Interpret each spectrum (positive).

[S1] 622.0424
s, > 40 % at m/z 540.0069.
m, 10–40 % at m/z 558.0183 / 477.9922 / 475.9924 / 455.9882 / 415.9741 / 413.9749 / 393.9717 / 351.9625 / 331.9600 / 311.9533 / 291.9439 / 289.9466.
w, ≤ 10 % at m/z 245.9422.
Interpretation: Reads as inorganic or metal-containing ion. This scan alone may not settle the call. Estimated probability 0.78. Retention time: 4.2 min.

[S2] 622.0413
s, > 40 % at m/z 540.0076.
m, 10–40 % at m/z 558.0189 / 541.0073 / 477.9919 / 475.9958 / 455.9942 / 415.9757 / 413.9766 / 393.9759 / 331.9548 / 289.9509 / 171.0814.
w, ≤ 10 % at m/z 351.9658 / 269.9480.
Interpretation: Reads as inorganic or metal-containing ion. This scan alone may not settle the call. Estimated probability 0.78. Retention time: 3.0 min.

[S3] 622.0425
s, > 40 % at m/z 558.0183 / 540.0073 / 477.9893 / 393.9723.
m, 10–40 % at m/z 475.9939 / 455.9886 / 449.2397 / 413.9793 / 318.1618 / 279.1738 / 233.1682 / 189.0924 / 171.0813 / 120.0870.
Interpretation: Reads as inorganic or metal-containing ion. This scan alone may not settle the call. Estimated probability 0.78. Retention time: 3.7 min.

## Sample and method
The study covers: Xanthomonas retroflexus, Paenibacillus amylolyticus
Acquired on: microTOF LC
Study design: Two co-isolated soil bacteria, Xanthomonas retroflexus and Paenibacillus amylolyticus, were spotted on agar alone or side by side. Agar plugs across the colonies and the interaction zone were extracted and analysed by LC-MS/MS metabolomics at 24 and 48 hours to see how the interaction changes the local chemistry.
Sample metadata: medium: 50% tryptic soy agar; time: 48 h; extract: pooled methanol, butanol and ethyl acetate
Project: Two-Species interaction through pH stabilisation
